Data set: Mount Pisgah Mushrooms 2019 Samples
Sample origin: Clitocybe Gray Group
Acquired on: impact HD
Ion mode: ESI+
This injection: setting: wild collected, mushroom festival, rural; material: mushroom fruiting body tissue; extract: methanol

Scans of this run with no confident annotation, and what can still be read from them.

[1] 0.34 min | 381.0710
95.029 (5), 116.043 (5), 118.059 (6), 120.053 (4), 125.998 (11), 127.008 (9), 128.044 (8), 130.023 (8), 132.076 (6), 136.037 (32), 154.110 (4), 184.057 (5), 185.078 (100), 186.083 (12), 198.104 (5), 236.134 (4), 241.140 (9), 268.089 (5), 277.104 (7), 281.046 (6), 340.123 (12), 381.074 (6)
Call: Likely inorganic or metal-containing ion. A better scan would help confirm this. Confidence 0.78.

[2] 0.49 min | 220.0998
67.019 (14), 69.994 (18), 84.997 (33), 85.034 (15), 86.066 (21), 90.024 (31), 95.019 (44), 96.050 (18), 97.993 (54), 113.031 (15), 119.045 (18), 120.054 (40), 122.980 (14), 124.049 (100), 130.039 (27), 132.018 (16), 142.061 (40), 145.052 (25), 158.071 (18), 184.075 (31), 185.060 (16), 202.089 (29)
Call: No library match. No confident formula. Mass differences fit H2O to 202.089.

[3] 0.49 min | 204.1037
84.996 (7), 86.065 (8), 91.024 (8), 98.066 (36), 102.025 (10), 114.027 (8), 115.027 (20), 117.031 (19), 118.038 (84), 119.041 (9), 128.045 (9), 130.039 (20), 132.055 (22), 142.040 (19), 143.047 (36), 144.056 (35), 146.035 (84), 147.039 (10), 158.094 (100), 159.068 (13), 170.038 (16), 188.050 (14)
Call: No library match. No confident formula.

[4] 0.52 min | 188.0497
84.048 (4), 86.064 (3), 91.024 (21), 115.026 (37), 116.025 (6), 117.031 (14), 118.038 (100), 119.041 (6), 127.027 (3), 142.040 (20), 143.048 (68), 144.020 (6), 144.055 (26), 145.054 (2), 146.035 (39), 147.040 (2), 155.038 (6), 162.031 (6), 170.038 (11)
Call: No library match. No confident formula. Mass differences fit H2O to 170.038.

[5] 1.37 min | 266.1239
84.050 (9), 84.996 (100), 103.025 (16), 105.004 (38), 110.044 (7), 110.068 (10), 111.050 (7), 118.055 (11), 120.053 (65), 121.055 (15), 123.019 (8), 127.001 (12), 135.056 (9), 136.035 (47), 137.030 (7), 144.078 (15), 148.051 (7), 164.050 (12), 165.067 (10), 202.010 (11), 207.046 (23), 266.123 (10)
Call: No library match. No confident formula. Small ions: 123.019 C5H3N2O2+.

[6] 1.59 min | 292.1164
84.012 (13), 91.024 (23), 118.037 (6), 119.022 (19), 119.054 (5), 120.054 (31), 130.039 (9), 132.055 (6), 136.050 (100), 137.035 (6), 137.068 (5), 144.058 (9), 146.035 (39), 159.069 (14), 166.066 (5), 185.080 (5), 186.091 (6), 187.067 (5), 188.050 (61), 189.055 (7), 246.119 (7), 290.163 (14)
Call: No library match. No confident formula. Small ions: 132.055 C7H6N3+, 130.039 C7H4N3+.

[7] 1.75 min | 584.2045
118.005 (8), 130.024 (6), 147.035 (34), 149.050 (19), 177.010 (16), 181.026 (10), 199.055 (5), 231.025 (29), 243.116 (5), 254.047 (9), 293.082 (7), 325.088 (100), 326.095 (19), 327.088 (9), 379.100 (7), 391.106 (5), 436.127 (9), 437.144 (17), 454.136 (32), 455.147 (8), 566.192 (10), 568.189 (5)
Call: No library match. Ranked ion formulas (unconfirmed): C27H35N3NaO8S+ 0.10. Mass differences fit H2O to 566.192.

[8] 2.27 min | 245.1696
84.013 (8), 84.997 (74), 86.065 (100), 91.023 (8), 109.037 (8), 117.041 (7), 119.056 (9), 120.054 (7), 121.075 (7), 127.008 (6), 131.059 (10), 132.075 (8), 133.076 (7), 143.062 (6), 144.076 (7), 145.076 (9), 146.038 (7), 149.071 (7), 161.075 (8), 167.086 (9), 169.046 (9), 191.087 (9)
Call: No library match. No confident formula.

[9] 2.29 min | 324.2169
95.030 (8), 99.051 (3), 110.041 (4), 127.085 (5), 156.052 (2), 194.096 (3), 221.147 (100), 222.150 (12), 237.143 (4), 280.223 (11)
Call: Best ion formula, uncertain: C18H30NO4+. A better scan would help confirm this. Much of the strong signal is not assigned to this ion.

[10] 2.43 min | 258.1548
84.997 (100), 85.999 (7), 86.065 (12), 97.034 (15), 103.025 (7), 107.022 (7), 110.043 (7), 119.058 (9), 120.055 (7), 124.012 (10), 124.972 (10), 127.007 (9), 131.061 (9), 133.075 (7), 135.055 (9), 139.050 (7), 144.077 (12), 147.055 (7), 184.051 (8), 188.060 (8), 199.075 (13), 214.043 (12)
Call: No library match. No confident formula. Small ions: 139.050 C6H7N2O2+.

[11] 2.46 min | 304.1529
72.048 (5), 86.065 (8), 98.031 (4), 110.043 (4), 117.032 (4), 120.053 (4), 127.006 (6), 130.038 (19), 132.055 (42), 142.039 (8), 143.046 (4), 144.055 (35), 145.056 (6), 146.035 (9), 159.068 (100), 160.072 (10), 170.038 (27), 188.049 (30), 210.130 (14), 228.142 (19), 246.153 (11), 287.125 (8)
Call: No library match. No confident formula. Small ions: 144.055 C8H6N3+, 132.055 C7H6N3+.

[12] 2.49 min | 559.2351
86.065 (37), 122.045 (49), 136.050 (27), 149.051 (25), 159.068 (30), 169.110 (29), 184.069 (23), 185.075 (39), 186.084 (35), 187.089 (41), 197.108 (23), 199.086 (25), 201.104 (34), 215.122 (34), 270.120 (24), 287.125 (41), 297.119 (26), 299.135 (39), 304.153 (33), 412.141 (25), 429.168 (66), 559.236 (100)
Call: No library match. No confident formula.

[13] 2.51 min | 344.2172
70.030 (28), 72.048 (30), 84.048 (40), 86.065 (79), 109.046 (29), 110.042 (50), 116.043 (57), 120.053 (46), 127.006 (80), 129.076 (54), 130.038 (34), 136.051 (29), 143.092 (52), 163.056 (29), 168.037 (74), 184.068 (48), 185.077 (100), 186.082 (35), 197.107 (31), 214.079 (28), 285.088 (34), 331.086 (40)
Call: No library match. No confident formula. Small ions: 143.092 C5H11N4O+.

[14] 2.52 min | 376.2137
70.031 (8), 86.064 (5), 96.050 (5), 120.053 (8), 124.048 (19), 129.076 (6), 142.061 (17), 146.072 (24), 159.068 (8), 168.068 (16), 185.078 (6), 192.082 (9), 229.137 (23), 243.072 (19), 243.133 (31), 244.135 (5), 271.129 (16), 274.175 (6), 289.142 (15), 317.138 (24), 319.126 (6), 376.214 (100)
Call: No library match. No confident formula. Mass differences fit C3H9N to 317.138.

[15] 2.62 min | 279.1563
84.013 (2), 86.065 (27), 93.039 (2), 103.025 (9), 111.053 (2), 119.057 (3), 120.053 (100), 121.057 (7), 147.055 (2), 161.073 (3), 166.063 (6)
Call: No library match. Ranked ion formulas (unconfirmed): C11H23N2O6+ 0.15.
